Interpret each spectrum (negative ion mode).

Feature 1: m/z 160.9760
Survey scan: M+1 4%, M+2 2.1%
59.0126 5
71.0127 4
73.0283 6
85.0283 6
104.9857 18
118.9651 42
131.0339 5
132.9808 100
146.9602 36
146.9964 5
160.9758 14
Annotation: Mass differences fit CO to 132.9808, C2H2O to 118.9651. RT = 442 s Collision energy 40.

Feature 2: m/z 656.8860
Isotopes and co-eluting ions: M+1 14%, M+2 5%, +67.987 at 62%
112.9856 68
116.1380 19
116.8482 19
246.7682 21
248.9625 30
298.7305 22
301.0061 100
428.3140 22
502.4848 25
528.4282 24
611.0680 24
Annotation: Reads as inorganic or metal-containing ion. This scan alone may not settle the call. (p = 0.78). RT = 442 s Collision energy 40.

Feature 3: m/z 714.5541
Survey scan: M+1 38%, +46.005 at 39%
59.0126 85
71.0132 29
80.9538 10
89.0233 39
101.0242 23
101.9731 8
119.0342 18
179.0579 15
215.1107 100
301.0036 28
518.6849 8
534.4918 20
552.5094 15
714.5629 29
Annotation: Fragments: 101.0242 C4H5O3-, 89.0233 C3H5O3-, 71.0132 C3H3O2-, 59.0126 C2H3O2-. Ion formula C40H76NO9-; adduct and structure open. (p = 0.93). RT = 443 s Collision energy 40.

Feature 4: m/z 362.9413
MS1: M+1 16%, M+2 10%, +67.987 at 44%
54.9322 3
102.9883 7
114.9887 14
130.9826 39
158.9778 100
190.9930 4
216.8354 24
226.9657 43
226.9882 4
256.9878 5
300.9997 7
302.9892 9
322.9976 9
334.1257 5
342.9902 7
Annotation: Reads as inorganic or metal-containing ion. (p = 0.80). RT = 443 s Collision energy 40.

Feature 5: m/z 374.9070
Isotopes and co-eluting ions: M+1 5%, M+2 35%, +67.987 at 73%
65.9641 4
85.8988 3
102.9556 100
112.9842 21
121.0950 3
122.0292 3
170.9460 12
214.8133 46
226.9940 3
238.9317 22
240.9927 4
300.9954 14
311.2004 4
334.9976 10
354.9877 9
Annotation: Probably not a sample metabolite as such: salt cluster ion, C5H5O10ClNa5-. This scan alone may not settle the call. (p = 0.95). RT = 443 s Collision energy 40.

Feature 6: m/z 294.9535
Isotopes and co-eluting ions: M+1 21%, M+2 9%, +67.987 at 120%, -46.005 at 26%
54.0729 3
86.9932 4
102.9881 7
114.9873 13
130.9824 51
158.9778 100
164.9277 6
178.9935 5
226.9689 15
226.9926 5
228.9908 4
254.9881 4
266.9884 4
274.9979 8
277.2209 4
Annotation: Reads as inorganic or metal-containing ion. (p = 0.80). RT = 443 s Collision energy 40.

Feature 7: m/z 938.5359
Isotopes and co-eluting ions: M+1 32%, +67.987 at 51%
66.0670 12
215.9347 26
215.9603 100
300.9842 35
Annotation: Best ion formula, uncertain: C47H82NNaO14P-. This ion alone may not settle the call. RT = 444 s Collision energy 40.

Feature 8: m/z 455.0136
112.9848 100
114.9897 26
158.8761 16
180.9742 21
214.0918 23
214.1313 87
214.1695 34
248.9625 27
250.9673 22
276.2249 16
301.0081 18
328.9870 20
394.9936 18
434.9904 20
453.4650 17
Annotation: Reads as inorganic or metal-containing ion. This scan alone may not settle the call. (p = 0.78) The spectrum may be mixed. RT = 444 s Collision energy 40.

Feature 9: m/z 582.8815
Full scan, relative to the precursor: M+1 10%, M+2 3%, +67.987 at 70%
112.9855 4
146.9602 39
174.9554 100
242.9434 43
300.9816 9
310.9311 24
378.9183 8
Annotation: Reads as inorganic or metal-containing ion. (p = 0.80). RT = 444 s Collision energy 40.

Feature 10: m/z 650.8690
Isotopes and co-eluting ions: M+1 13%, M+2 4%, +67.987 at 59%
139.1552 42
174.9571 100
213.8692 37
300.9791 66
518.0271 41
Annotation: Reads as inorganic or metal-containing ion. (p = 0.65). RT = 444 s Collision energy 40.

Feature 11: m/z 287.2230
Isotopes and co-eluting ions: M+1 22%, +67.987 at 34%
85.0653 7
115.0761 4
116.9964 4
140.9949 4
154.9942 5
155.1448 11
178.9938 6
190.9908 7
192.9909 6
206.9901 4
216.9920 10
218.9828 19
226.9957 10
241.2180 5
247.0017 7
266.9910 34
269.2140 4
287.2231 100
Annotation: Unassigned. RT = 444 s Collision energy 40.

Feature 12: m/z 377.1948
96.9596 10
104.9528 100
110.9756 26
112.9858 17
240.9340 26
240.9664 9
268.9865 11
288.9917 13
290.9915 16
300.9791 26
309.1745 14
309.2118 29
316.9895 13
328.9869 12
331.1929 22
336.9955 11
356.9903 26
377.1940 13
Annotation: Best ion formula, uncertain: C19H30NaO6-. This ion alone may not settle the call. Some main peaks are unassigned, so the spectrum may be mixed. The spectrum may be mixed. RT = 445 s Collision energy 40.

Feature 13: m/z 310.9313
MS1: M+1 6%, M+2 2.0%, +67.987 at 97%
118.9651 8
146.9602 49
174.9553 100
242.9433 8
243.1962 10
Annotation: Reads as inorganic or metal-containing ion. (p = 0.80). RT = 445 s Collision energy 40.

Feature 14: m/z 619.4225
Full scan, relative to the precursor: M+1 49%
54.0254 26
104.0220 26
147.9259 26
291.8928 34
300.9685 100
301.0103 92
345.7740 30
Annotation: Best ion formula, uncertain: C36H59O8-. This scan alone may not settle the call. Some main peaks are unassigned, so the spectrum may be mixed. RT = 445 s Collision energy 40.

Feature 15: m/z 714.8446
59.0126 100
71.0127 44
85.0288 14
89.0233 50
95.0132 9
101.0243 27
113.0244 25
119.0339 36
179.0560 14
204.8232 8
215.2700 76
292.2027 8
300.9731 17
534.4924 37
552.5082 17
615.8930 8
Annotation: Unassigned. The spectrum may be mixed. RT = 445 s Collision energy 40.

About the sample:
Organism: Triticum aestivum
Mass spectrometer: Thermo Q Exactive HF-X Orbitrap
Sample: strain: Zhengmai 7698; extract: 80% methanol; material: grain; method: negative polarity, C18; sample source: wheat grains; cultivar: ZM7698
Title: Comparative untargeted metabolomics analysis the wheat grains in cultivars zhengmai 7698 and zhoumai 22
